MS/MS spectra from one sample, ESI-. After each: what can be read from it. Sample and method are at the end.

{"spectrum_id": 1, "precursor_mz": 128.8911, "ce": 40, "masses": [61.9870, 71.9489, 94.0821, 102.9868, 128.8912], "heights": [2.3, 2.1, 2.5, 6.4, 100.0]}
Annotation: Likely inorganic or metal-containing ion. Estimated probability 0.65. Elutes at 226 s.

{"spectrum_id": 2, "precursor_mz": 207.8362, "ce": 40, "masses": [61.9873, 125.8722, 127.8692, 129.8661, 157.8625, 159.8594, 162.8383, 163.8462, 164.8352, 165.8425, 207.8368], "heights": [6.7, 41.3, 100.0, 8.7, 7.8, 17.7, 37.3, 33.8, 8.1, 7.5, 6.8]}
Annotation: Likely inorganic or metal-containing ion. Estimated probability 0.80. Elutes at 226 s.

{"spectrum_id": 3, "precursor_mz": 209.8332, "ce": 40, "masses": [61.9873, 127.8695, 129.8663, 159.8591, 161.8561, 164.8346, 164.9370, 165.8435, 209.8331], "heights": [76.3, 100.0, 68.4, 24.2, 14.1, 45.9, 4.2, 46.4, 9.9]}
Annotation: Likely inorganic or metal-containing ion. Estimated probability 0.80. Elutes at 226 s.

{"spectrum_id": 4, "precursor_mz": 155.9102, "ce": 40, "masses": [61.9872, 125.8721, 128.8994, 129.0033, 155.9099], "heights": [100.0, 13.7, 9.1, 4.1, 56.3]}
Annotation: Likely inorganic or metal-containing ion. Estimated probability 0.80. Elutes at 226 s.

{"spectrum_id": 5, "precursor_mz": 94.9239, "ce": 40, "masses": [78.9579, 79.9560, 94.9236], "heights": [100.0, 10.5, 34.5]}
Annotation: Likely inorganic or metal-containing ion. This scan alone may not settle the call. Estimated probability 0.78. Elutes at 227 s.

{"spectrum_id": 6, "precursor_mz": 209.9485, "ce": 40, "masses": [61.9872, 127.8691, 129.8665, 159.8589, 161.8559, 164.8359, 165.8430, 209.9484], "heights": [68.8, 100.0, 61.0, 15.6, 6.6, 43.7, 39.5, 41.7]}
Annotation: Likely inorganic or metal-containing ion. Estimated probability 0.80. The spectrum may be mixed. Elutes at 227 s.

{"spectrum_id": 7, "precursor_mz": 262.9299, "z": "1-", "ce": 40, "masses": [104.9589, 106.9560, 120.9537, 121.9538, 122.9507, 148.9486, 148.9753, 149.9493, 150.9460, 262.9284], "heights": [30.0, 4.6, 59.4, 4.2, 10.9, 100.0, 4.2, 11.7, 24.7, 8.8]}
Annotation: Likely inorganic or metal-containing ion. Estimated probability 0.80. Elutes at 227 s.

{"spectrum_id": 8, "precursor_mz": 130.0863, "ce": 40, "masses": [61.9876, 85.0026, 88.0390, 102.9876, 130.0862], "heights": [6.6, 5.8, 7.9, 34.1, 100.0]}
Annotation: Best ion formula, uncertain: C6H12NO2-. Elutes at 227 s.

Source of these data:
Species: Homo sapiens
Acquired on: Thermo Q Exactive HF-X Orbitrap
Preparation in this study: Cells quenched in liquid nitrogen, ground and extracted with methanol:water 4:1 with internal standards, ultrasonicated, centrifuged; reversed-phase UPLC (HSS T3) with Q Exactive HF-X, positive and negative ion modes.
Sample: material: gastric cancer cells; strain: SNU-668 Erastin-resistant; method: negative ion mode; genotype: non-targeting control shRNA; sample source: NC3
Project: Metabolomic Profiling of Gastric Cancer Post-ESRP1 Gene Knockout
